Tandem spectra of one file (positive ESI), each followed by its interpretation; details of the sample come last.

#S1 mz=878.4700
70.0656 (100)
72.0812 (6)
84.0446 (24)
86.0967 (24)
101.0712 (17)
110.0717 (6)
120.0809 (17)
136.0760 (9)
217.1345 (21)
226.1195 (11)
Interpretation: Small ions: 136.0760 C8H10NO+, 120.0809 C8H10N+, 101.0712 C4H9N2O+, 86.0967 C5H12N+, 84.0446 C4H6NO+, 72.0812 C4H10N+, 70.0656 C4H8N+. Eluted at 227 s.

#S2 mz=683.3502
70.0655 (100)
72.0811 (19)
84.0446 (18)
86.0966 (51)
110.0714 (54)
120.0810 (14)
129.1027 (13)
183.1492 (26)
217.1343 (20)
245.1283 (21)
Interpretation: Small ions: 129.1027 C6H13N2O+, 120.0810 C8H10N+, 110.0714 C5H8N3+, 86.0966 C5H12N+, 84.0446 C4H6NO+, 72.0811 C4H10N+, 70.0655 C4H8N+. Eluted at 206 s.

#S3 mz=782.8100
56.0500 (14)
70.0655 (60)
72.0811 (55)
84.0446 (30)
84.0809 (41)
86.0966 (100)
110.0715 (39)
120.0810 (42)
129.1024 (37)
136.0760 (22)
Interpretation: Small ions: 136.0760 C8H10NO+, 129.1024 C6H13N2O+, 120.0810 C8H10N+, 110.0715 C5H8N3+, 86.0966 C5H12N+, 84.0809 C5H10N+, 84.0446 C4H6NO+, 72.0811 C4H10N+, 70.0655 C4H8N+, 56.0500 C3H6N+. Eluted at 287 s.

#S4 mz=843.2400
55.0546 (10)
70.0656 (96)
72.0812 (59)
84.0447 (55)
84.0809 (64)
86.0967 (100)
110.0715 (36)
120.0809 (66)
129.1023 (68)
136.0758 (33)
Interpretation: Small ions: 120.0809 C8H10N+, 110.0715 C5H8N3+, 86.0967 C5H12N+, 84.0809 C5H10N+, 84.0447 C4H6NO+, 72.0812 C4H10N+, 70.0656 C4H8N+, 55.0546 C4H7+. Eluted at 259 s.

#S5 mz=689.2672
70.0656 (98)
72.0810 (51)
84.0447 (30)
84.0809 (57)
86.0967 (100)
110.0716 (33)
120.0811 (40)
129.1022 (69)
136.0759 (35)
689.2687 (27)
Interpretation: Small ions: 136.0759 C8H10NO+, 120.0811 C8H10N+, 86.0967 C5H12N+, 84.0809 C5H10N+, 84.0447 C4H6NO+, 72.0810 C4H10N+, 70.0656 C4H8N+. Eluted at 221 s.

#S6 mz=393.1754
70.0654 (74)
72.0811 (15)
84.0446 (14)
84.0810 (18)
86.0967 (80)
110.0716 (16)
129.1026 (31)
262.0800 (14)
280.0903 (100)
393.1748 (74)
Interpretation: Small ions: 129.1026 C6H13N2O+, 86.0967 C5H12N+, 84.0810 C5H10N+, 84.0446 C4H6NO+, 72.0811 C4H10N+, 70.0654 C4H8N+. Eluted at 134 s.

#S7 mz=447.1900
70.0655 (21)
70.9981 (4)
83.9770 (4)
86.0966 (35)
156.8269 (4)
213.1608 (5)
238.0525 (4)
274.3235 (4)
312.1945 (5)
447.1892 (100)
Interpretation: Small ions: 86.0966 C5H12N+, 70.0655 C4H8N+. Eluted at 232 s.

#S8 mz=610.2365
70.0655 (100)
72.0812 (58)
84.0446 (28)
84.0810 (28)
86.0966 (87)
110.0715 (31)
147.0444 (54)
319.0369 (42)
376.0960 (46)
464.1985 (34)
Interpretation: Small ions: 110.0715 C5H8N3+, 86.0966 C5H12N+, 84.0810 C5H10N+, 84.0446 C4H6NO+, 72.0812 C4H10N+, 70.0655 C4H8N+. Formula candidates: C26H36N5O12+ (score 0.08, explains 97%). Eluted at 190 s.

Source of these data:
Sample origin: Mus musculus
Instrument: Q Exactive
Preparation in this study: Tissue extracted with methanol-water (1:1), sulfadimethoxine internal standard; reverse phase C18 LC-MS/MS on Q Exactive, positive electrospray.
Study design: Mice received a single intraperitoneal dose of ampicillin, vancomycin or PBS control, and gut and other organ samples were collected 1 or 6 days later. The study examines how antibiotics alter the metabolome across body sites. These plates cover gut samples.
Run details: material: stomach; method: reverse phase C18, positive ESI, Q Exactive; extract: methanol-water (1:1)
Data set: ABX 3D Mouse Plates 1-16
